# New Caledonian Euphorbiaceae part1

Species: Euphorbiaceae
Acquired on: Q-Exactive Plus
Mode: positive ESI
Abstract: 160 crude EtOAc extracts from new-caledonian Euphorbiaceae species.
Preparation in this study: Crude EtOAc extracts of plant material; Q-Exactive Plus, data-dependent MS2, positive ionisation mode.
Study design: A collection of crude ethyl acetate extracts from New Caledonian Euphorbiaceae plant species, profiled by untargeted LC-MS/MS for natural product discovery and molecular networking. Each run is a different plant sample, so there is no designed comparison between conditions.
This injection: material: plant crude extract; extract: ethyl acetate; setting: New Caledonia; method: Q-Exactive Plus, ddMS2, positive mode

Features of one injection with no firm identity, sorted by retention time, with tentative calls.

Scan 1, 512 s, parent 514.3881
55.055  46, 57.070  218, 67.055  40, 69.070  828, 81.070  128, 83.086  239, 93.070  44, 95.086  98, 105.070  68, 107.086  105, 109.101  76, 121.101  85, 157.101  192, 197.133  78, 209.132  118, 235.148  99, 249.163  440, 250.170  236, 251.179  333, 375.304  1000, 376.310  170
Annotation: Low-mass fragments fit 157.101 C12H13+, 109.101 C8H13+, 107.086 C8H11+, 105.070 C8H9+, 95.086 C7H11+, 83.086 C6H11+, 81.070 C6H9+, 69.070 C5H9+, 57.070 C4H9+. No confident formula. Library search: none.

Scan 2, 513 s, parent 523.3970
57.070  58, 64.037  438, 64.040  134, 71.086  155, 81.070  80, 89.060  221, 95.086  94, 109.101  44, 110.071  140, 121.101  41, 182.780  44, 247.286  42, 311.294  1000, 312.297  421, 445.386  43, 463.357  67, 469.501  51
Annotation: Low-mass fragments fit 110.071 C5H8N3+, 95.086 C7H11+, 89.060 C4H9O2+, 81.070 C6H9+, 71.086 C5H11+, 57.070 C4H9+. Often a marker: 89.060 (polyethylene glycol unit); isomers are possible. No confident formula. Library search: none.

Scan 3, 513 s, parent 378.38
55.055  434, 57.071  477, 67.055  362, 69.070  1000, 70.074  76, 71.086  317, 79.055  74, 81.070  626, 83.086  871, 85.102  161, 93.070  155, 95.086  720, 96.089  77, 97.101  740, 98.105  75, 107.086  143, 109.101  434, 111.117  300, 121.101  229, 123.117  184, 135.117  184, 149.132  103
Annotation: Low-mass fragments fit 149.132 C11H17+, 123.117 C9H15+, 111.117 C8H15+, 109.101 C8H13+, 107.086 C8H11+, 97.101 C7H13+, 95.086 C7H11+, 93.070 C7H9+, 85.102 C6H13+, 83.086 C6H11+, 81.070 C6H9+, 79.055 C6H7+, 71.086 C5H11+, 69.070 C5H9+, 67.055 C5H7+, 57.071 C4H9+. No confident formula. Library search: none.

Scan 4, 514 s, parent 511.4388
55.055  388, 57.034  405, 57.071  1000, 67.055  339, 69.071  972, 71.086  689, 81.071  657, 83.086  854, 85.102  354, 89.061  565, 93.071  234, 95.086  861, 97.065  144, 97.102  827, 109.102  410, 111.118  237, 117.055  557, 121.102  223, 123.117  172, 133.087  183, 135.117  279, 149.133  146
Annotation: Low-mass fragments fit 149.133 C11H17+, 123.117 C9H15+, 109.102 C8H13+, 97.065 C6H9O+. No confident formula. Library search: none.

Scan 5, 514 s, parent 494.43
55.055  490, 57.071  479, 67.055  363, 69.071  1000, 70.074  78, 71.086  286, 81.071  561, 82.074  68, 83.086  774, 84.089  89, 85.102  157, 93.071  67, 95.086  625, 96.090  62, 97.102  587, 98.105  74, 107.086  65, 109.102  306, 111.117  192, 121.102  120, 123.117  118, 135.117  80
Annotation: Low-mass fragments fit 123.117 C9H15+, 111.117 C8H15+, 109.102 C8H13+, 107.086 C8H11+, 97.102 C7H13+, 95.086 C7H11+, 93.071 C7H9+, 85.102 C6H13+, 83.086 C6H11+, 81.071 C6H9+. No confident formula. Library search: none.

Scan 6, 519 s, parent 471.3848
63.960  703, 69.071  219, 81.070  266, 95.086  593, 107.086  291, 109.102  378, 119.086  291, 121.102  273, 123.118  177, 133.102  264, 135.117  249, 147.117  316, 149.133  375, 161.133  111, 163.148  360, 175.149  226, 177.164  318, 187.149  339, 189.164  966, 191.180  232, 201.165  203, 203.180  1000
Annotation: Low-mass fragments fit 163.148 C12H19+, 161.133 C12H17+, 149.133 C11H17+, 147.117 C11H15+, 119.086 C9H11+, 109.102 C8H13+, 107.086 C8H11+, 95.086 C7H11+, 81.070 C6H9+. No confident formula. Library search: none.

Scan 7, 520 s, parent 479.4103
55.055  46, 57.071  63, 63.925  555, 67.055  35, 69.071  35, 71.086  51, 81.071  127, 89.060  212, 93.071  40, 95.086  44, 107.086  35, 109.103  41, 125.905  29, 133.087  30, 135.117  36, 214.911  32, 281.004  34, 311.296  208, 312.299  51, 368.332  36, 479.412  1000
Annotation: Low-mass fragments fit 107.086 C8H11+, 95.086 C7H11+, 93.071 C7H9+, 89.060 C4H9O2+, 67.055 C5H7+, 55.055 C4H7+. Often a marker: 89.060 (polyethylene glycol unit); isomers are possible. No confident formula. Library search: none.

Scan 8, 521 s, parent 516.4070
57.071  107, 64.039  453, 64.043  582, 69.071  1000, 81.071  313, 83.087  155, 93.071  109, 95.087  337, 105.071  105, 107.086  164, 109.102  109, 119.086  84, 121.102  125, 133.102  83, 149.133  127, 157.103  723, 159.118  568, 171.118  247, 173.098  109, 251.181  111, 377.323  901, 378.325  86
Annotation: Low-mass fragments fit 149.133 C11H17+. No confident formula. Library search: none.

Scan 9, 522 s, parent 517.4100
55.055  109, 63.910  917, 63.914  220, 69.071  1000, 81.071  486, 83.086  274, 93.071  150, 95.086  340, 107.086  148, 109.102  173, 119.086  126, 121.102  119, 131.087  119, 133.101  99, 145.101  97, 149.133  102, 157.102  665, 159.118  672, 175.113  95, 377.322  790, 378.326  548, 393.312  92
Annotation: Low-mass fragments fit 159.118 C12H15+, 157.102 C12H13+, 145.101 C11H13+, 119.086 C9H11+, 109.102 C8H13+, 107.086 C8H11+. No confident formula. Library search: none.

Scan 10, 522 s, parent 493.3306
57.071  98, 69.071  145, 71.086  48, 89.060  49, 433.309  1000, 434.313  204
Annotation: No confident formula. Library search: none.

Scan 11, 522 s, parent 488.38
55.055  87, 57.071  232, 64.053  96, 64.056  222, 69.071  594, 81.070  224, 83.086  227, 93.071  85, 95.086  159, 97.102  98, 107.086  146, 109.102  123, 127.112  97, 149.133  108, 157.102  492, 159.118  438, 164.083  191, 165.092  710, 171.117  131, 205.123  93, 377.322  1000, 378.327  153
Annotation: Low-mass fragments fit 171.117 C13H15+, 165.092 C10H13O2+, 159.118 C12H15+, 157.102 C12H13+, 149.133 C11H17+, 127.112 C8H15O+, 109.102 C8H13+, 107.086 C8H11+, 97.102 C7H13+, 93.071 C7H9+, 83.086 C6H11+, 81.070 C6H9+. No confident formula. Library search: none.

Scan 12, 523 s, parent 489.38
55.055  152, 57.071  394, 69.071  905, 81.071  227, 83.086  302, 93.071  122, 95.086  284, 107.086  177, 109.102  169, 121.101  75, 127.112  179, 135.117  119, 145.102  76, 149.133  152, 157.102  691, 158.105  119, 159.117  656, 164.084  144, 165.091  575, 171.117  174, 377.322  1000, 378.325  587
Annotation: Low-mass fragments fit 171.117 C13H15+, 165.091 C10H13O2+, 159.117 C12H15+, 157.102 C12H13+, 149.133 C11H17+, 145.102 C11H13+, 127.112 C8H15O+, 109.102 C8H13+, 107.086 C8H11+. No confident formula. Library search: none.

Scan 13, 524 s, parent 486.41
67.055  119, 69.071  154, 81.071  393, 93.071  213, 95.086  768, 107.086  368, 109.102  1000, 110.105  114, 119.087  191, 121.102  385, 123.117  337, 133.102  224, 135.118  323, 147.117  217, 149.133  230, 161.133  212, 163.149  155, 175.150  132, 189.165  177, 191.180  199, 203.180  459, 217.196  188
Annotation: Low-mass fragments fit 161.133 C12H17+, 149.133 C11H17+, 147.117 C11H15+, 123.117 C9H15+, 109.102 C8H13+. No confident formula. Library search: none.

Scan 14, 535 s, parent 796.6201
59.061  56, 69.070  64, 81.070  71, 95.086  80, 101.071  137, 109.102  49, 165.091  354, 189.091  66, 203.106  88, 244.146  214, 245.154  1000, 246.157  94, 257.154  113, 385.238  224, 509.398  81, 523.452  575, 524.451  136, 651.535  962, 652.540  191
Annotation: Low-mass fragments fit 101.071 C4H9N2O+, 95.086 C7H11+, 81.070 C6H9+, 69.070 C5H9+, 59.061 C2H7N2+. No confident formula. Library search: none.

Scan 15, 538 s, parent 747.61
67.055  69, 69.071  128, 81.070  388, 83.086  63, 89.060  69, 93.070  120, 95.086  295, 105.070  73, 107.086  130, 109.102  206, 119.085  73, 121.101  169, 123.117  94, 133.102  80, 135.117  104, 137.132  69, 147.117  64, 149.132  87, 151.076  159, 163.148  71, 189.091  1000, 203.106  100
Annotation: Low-mass fragments fit 163.148 C12H19+, 149.132 C11H17+, 147.117 C11H15+, 137.132 C10H17+, 123.117 C9H15+, 119.085 C9H11+, 109.102 C8H13+, 107.086 C8H11+, 105.070 C8H9+, 95.086 C7H11+, 93.070 C7H9+, 89.060 C4H9O2+, 83.086 C6H11+, 81.070 C6H9+, 69.071 C5H9+, 67.055 C5H7+. No confident formula. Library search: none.

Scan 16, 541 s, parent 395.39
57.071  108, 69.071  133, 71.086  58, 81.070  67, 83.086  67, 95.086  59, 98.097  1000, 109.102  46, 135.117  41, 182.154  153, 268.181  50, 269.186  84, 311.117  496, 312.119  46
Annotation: Low-mass fragments fit 98.097 C6H12N+, 95.086 C7H11+, 83.086 C6H11+, 81.070 C6H9+, 71.086 C5H11+, 69.071 C5H9+. No confident formula. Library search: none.

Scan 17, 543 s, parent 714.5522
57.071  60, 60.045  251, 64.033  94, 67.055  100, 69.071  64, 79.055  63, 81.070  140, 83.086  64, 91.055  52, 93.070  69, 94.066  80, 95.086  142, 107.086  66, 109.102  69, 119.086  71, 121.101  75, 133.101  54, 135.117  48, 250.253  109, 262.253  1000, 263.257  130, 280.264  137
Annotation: Low-mass fragments fit 119.086 C9H11+, 109.102 C8H13+, 107.086 C8H11+, 95.086 C7H11+, 94.066 C6H8N+, 93.070 C7H9+, 91.055 C7H7+, 83.086 C6H11+, 81.070 C6H9+, 79.055 C6H7+, 69.071 C5H9+. No confident formula. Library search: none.

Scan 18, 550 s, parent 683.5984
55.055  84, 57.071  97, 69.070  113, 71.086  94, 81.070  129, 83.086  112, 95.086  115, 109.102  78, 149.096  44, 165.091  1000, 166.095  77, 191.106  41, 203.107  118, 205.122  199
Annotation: Low-mass fragments fit 109.102 C8H13+, 95.086 C7H11+, 83.086 C6H11+, 81.070 C6H9+, 71.086 C5H11+, 69.070 C5H9+. No confident formula. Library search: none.

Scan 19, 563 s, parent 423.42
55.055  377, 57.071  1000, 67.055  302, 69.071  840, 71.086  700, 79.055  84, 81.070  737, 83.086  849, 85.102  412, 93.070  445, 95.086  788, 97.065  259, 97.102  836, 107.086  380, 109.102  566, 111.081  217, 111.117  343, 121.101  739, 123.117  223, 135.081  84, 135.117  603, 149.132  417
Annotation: Low-mass fragments fit 149.132 C11H17+, 135.081 C9H11O+, 123.117 C9H15+, 111.117 C8H15+, 111.081 C7H11O+, 109.102 C8H13+, 107.086 C8H11+, 97.102 C7H13+, 97.065 C6H9O+, 95.086 C7H11+, 93.070 C7H9+, 85.102 C6H13+, 83.086 C6H11+, 81.070 C6H9+, 79.055 C6H7+, 71.086 C5H11+, 69.071 C5H9+, 67.055 C5H7+. No confident formula. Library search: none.

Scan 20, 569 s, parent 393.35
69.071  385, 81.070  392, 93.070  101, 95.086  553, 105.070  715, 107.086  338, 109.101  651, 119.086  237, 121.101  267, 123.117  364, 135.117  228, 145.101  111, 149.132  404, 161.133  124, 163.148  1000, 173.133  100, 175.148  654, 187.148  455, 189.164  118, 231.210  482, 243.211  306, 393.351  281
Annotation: Low-mass fragments fit 173.133 C13H17+, 163.148 C12H19+, 161.133 C12H17+, 149.132 C11H17+, 145.101 C11H13+, 123.117 C9H15+, 119.086 C9H11+, 109.101 C8H13+, 107.086 C8H11+, 105.070 C8H9+, 95.086 C7H11+, 93.070 C7H9+, 81.070 C6H9+, 69.071 C5H9+. No confident formula. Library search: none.

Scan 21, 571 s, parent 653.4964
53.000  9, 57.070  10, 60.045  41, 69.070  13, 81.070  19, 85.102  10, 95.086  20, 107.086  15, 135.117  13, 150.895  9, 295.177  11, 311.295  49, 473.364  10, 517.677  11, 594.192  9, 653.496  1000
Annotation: Low-mass fragments fit 95.086 C7H11+, 85.102 C6H13+, 81.070 C6H9+, 69.070 C5H9+, 60.045 C2H6NO+, 57.070 C4H9+. No confident formula. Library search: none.

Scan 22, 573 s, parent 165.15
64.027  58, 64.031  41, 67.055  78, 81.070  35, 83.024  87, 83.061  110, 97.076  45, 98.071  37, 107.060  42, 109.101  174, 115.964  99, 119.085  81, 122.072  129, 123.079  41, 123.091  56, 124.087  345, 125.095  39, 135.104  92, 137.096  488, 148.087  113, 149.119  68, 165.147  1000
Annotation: Low-mass fragments fit 109.101 C8H13+. No confident formula. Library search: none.
